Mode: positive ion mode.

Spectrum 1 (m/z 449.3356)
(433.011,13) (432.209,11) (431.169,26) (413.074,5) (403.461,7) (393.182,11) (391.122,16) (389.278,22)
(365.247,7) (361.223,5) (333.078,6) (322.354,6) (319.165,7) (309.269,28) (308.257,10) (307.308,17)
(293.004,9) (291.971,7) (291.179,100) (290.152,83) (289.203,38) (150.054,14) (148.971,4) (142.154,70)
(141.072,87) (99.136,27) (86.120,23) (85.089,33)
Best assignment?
Tentative composition C26H45N2O4+. A better scan would help confirm this. Some main peaks are unassigned, so the spectrum may be mixed. tR 29.9 min.

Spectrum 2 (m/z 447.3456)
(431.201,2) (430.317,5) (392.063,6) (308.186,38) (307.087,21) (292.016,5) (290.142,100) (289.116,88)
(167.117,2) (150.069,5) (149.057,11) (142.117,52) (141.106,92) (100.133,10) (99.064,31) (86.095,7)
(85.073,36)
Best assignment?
Tentative composition C28H47O4+. A better scan would help confirm this. Some main peaks are unassigned, so the spectrum may be mixed. tR 29.9 min.

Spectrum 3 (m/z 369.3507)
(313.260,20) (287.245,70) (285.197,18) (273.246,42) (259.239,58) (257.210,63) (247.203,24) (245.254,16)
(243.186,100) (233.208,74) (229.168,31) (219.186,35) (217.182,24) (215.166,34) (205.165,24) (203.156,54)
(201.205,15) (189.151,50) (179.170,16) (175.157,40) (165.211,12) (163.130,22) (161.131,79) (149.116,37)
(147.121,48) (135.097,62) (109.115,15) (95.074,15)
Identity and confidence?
Tentative composition C27H45+. A better scan would help confirm this. Some main peaks are unassigned, so the spectrum may be mixed. tR 29.9 min.

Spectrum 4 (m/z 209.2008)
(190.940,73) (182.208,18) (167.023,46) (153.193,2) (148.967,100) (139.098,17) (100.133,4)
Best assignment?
Ion formula C13H25N2+; adduct and structure open. A better scan would help confirm this. Some main peaks are unassigned, so the spectrum may be mixed. tR 29.9 min.

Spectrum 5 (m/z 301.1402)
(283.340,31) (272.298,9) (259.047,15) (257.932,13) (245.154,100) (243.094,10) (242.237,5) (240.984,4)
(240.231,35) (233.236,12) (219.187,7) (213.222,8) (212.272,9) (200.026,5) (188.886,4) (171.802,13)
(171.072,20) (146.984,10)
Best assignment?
Tentative composition C16H22NaO4+. A better scan would help confirm this. tR 30.0 min.

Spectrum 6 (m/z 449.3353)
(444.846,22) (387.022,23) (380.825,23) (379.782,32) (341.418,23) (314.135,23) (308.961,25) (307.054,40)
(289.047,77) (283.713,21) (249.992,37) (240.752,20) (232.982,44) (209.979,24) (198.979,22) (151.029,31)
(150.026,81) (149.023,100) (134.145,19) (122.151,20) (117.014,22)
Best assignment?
Tentative composition C26H45N2O4+. A better scan would help confirm this. tR 30.0 min.

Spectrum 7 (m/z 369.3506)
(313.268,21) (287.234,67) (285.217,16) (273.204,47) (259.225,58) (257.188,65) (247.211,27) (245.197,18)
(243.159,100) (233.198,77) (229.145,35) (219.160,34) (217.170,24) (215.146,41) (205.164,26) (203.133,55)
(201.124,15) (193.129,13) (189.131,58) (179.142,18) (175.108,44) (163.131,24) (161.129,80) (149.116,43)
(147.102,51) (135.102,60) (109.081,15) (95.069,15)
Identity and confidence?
Tentative composition C27H45+. A better scan would help confirm this. Some main peaks are unassigned, so the spectrum may be mixed. tR 30.1 min.

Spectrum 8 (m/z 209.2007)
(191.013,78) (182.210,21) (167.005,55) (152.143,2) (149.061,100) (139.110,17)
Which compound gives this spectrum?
Ion formula C13H25N2+; adduct and structure open. A better scan would help confirm this. Some main peaks are unassigned, so the spectrum may be mixed. tR 30.1 min.

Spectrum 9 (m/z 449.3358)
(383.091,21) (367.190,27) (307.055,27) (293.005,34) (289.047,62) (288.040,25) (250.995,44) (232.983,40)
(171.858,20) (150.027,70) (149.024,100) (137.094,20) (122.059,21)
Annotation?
Tentative composition C26H45N2O4+. A better scan would help confirm this. tR 30.2 min.

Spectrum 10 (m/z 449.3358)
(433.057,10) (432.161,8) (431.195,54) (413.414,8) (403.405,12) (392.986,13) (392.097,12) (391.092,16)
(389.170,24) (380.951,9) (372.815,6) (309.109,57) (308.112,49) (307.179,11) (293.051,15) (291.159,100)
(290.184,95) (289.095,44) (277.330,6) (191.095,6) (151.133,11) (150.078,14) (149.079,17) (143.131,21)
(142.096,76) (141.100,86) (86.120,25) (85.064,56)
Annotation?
Tentative composition C26H45N2O4+. A better scan would help confirm this. Some main peaks are unassigned, so the spectrum may be mixed. tR 30.2 min.

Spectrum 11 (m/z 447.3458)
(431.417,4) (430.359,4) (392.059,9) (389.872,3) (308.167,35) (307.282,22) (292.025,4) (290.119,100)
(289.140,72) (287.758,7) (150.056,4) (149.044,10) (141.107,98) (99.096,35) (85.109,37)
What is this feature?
Tentative composition C28H47O4+. A better scan would help confirm this. Some main peaks are unassigned, so the spectrum may be mixed. tR 30.3 min.

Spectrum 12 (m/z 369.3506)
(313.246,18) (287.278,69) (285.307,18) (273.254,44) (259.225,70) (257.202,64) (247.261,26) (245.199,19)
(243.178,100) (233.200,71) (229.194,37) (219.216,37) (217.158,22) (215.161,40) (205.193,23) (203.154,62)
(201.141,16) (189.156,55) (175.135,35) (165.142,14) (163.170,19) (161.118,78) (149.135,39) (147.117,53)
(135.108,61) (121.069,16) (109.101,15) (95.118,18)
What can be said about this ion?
Ion formula C27H45+; adduct and structure open. A better scan would help confirm this. Some main peaks are unassigned, so the spectrum may be mixed. tR 30.3 min.

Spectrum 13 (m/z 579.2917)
(557.347,5) (519.491,6) (453.218,8) (424.384,5) (422.708,5) (347.016,5) (336.738,5) (327.077,6)
(301.140,100)[C16H22NaO4+] (299.129,5) (279.991,5) (266.257,7) (265.252,7)[C18H33O+] (256.118,5) (239.237,11)[C16H31O+] (230.955,6)
(137.134,7) (133.085,7) (123.117,21)[C9H15+] (121.101,7)[C9H13+] (113.134,5) (111.117,8)[C8H15+] (109.101,39)[C8H13+] (97.101,27)[C7H13+]
(95.085,59)[C7H11+]
Which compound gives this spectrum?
Tentative composition C32H44NaO8+. tR 30.3 min.

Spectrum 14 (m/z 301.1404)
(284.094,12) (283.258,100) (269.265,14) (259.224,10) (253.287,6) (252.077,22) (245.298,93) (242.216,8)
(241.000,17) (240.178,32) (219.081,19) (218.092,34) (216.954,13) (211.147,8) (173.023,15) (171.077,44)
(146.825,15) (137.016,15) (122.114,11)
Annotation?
Tentative composition C16H22NaO4+. A better scan would help confirm this. tR 30.4 min.

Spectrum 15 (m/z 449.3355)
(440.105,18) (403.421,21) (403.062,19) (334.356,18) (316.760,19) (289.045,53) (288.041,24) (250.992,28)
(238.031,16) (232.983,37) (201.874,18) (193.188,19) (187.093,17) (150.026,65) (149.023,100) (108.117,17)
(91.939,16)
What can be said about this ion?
Tentative composition C26H45N2O4+. tR 30.4 min.

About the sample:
Sample origin: Homo sapiens
Preparation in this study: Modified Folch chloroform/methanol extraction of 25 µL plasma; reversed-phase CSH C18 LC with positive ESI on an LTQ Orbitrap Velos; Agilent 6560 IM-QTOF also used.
Material: plasma
Method: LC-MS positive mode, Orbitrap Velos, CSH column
Extract: modified Folch chloroform/methanol
Dataset: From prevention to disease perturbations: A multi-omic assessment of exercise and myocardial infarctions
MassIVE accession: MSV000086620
